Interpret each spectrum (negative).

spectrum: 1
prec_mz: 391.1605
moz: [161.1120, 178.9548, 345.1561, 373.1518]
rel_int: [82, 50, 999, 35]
ion: [null, null, "C16H25O8- (CH2O2 lost)", null]
Tentative composition C17H27O10-. RT = 1945 s CE 35.

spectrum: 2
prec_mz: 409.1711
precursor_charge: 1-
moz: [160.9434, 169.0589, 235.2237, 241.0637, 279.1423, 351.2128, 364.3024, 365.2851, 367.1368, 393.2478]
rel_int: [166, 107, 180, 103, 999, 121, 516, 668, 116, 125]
Tentative composition C17H29O11-. This scan alone may not settle the call. Some main peaks are unassigned, so the spectrum may be mixed. RT = 1823 s CE 35.

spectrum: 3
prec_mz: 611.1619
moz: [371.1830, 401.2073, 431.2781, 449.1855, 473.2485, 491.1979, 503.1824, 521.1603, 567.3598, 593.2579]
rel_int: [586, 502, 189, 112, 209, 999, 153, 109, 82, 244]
Tentative composition C27H31O16-. This scan alone may not settle the call. Some main peaks are unassigned, so the spectrum may be mixed. RT = 2015 s CE 35.

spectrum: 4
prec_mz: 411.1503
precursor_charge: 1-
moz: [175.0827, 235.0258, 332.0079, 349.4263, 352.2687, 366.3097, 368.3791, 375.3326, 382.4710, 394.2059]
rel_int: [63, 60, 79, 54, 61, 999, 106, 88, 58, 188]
Tentative composition C16H27O12-. This scan alone may not settle the call. Some main peaks are unassigned, so the spectrum may be mixed. RT = 1907 s CE 35.

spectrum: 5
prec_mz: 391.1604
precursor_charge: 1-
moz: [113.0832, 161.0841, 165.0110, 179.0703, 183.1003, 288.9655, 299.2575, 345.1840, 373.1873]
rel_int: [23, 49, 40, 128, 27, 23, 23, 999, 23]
Tentative composition C17H27O10-. This scan alone may not settle the call. Some main peaks are unassigned, so the spectrum may be mixed. RT = 1943 s CE 35.

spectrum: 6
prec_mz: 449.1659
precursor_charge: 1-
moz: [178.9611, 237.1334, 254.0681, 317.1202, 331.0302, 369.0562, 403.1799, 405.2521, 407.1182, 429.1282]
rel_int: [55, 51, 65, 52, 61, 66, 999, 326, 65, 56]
Tentative composition C19H29O12-. This scan alone may not settle the call. Some main peaks are unassigned, so the spectrum may be mixed. RT = 1803 s CE 35.

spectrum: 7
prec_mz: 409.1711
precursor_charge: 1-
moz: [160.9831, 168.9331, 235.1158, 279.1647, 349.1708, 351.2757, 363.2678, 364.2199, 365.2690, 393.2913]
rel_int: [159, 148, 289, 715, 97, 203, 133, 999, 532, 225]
Tentative composition C17H29O11-. This scan alone may not settle the call. Some main peaks are unassigned, so the spectrum may be mixed. RT = 1824 s CE 35.

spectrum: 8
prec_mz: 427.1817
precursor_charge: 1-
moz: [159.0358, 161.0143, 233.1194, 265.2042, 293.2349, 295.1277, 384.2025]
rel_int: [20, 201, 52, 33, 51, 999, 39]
Tentative composition C17H31O12-. This ion alone may not settle the call. Some main peaks are unassigned, so the spectrum may be mixed. RT = 1862 s CE 35.

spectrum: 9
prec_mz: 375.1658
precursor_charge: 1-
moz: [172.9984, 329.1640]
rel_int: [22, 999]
Tentative composition C17H27O9-. RT = 1994 s CE 35.

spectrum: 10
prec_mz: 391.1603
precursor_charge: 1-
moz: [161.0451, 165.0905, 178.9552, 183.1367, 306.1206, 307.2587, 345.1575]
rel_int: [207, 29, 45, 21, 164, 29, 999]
Tentative composition C17H27O10-. RT = 1910 s CE 35.

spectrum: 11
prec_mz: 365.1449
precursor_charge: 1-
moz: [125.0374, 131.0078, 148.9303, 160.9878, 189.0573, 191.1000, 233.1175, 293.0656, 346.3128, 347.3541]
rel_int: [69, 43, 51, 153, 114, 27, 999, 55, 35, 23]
ion: [null, null, null, null, null, null, "C14H17O3-", null, null, null]
Tentative composition C15H25O10-. This ion alone may not settle the call. RT = 1906 s CE 35.

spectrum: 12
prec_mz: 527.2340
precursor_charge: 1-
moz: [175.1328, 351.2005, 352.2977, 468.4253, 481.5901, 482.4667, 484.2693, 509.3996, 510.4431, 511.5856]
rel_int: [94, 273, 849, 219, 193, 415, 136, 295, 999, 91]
Tentative composition C22H39O14-. Some main peaks are unassigned, so the spectrum may be mixed. RT = 2014 s CE 35.

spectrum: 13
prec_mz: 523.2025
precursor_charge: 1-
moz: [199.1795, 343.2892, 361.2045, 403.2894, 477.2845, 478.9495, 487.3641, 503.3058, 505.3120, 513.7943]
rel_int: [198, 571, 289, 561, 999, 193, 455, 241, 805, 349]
Tentative composition C22H35O14-. This scan alone may not settle the call. Some main peaks are unassigned, so the spectrum may be mixed. RT = 1918 s CE 35.

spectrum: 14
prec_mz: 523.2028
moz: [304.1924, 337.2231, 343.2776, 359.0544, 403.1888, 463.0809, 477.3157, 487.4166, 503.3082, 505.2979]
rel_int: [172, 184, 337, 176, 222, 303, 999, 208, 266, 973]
Tentative composition C22H35O14-. This scan alone may not settle the call. Some main peaks are unassigned, so the spectrum may be mixed. RT = 1915 s CE 35.

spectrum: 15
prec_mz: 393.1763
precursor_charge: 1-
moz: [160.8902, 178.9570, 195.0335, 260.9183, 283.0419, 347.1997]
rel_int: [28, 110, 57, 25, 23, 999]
Tentative composition C17H29O10-. This ion alone may not settle the call. Some main peaks are unassigned, so the spectrum may be mixed. RT = 1871 s CE 35.

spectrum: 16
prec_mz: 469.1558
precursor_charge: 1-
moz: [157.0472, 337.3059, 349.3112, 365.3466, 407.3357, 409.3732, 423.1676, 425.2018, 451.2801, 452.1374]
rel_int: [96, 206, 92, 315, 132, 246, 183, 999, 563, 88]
Tentative composition C18H29O14-. Some main peaks are unassigned, so the spectrum may be mixed. RT = 1868 s CE 35.

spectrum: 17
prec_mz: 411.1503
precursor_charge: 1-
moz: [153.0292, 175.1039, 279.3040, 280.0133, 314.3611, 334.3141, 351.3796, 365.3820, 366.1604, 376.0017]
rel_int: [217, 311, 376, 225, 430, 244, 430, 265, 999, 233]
Tentative composition C16H27O12-. This scan alone may not settle the call. Some main peaks are unassigned, so the spectrum may be mixed. RT = 1909 s CE 35.

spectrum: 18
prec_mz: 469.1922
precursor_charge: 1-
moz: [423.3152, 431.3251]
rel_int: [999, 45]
Tentative composition C19H33O13-. This ion alone may not settle the call. Some main peaks are unassigned, so the spectrum may be mixed. RT = 1817 s CE 35.

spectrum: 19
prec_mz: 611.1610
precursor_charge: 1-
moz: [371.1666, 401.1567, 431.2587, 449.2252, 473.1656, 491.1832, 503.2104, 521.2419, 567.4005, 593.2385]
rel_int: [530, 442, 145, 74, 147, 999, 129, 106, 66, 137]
Tentative composition C27H31O16-. This scan alone may not settle the call. Some main peaks are unassigned, so the spectrum may be mixed. RT = 2016 s CE 35.

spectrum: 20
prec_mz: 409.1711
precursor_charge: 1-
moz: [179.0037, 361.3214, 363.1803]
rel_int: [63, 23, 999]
Tentative composition C17H29O11-. This scan alone may not settle the call. Some main peaks are unassigned, so the spectrum may be mixed. RT = 1816 s CE 35.

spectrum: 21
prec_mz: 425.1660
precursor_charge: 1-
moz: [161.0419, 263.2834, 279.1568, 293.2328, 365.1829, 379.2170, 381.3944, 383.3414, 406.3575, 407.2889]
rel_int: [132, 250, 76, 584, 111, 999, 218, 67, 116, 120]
Tentative composition C17H29O12-. Some main peaks are unassigned, so the spectrum may be mixed. RT = 2008 s CE 35.

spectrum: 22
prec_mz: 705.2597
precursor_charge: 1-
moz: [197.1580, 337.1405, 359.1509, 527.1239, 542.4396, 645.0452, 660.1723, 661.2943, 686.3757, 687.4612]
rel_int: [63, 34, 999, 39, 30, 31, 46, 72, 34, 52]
ion: [null, null, "C20H23O6-", null, null, null, null, null, null, null]
Tentative composition C31H45O18-. RT = 1919 s CE 35.

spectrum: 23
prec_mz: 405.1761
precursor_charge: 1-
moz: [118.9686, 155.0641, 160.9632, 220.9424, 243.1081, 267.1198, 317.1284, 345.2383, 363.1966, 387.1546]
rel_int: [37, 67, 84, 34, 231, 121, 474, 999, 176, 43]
Tentative composition C18H29O10-. Some main peaks are unassigned, so the spectrum may be mixed. RT = 2003 s CE 35.

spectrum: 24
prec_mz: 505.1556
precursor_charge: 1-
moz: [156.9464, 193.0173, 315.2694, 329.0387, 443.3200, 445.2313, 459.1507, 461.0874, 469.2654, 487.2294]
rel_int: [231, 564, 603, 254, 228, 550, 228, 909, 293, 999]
Tentative composition C21H29O14-. This ion alone may not settle the call. Some main peaks are unassigned, so the spectrum may be mixed. RT = 1890 s CE 35.

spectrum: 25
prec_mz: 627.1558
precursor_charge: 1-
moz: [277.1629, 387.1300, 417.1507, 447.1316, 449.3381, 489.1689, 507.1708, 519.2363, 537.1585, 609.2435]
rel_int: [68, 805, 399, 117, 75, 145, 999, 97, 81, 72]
Tentative composition C27H31O17-. This scan alone may not settle the call. RT = 1889 s CE 35.

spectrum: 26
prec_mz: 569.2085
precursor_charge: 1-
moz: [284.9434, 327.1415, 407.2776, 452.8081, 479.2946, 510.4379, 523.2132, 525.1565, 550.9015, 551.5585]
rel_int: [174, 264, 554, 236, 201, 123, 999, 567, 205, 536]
Tentative composition C23H37O16-. This ion alone may not settle the call. Some main peaks are unassigned, so the spectrum may be mixed. RT = 1920 s CE 35.

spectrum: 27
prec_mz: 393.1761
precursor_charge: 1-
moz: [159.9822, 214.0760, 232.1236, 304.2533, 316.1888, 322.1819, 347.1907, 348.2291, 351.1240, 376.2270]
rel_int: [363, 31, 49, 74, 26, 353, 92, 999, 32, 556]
Tentative composition C17H29O10-. This scan alone may not settle the call. Some main peaks are unassigned, so the spectrum may be mixed. RT = 1940 s CE 35.

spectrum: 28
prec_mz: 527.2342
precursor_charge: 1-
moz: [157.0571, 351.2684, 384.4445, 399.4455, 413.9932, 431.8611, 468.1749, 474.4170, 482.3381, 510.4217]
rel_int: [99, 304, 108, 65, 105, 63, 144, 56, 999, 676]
Tentative composition C22H39O14-. This scan alone may not settle the call. Some main peaks are unassigned, so the spectrum may be mixed. RT = 2013 s CE 35.

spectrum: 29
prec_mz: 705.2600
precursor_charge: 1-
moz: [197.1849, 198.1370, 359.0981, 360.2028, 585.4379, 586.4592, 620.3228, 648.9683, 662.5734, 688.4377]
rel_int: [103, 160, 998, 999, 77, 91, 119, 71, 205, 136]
Ranked ion formulas (unconfirmed): C25H46N4O17P-, score 0.57. If right, neutral C25H47N4O17P, [M-H]-. RT = 1925 s CE 35.

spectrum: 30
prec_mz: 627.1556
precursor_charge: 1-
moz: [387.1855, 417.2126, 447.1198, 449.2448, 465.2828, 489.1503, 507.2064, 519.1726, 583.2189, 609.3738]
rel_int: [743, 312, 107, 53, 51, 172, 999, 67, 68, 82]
Tentative composition C27H31O17-. This scan alone may not settle the call. Some main peaks are unassigned, so the spectrum may be mixed. RT = 1887 s CE 35.

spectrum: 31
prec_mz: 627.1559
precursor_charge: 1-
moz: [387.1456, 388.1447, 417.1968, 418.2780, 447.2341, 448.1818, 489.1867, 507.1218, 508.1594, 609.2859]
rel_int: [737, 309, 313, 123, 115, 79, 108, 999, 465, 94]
Tentative composition C27H31O17-. This scan alone may not settle the call. Some main peaks are unassigned, so the spectrum may be mixed. RT = 1892 s CE 35.

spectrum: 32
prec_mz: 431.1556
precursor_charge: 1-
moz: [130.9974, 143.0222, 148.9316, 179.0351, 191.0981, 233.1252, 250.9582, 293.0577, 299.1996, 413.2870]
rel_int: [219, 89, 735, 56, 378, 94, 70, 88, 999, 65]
Tentative composition C19H27O11-. This ion alone may not settle the call. Some main peaks are unassigned, so the spectrum may be mixed. RT = 1975 s CE 35.

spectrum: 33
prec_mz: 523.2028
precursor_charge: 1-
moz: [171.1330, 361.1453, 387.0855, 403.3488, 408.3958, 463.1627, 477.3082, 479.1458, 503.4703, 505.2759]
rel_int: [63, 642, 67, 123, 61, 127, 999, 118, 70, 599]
Tentative composition C22H35O14-. Some main peaks are unassigned, so the spectrum may be mixed. RT = 1883 s CE 35.

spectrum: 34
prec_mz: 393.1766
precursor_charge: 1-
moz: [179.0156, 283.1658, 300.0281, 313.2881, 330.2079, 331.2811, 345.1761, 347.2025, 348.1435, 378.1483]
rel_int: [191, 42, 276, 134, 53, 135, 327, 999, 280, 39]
Tentative composition C17H29O10-. This scan alone may not settle the call. Some main peaks are unassigned, so the spectrum may be mixed. RT = 1971 s CE 35.

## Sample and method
Listed for the study as a whole: Petroselinum crispum, blank sample
Instrument: LTQ-FT (Thermo Fisher Scientific)
Sample metadata: organism: Petroselinum crispum; tissue: shoot; cultivar: Paramount
Dataset: LC-MS analysis of parsley
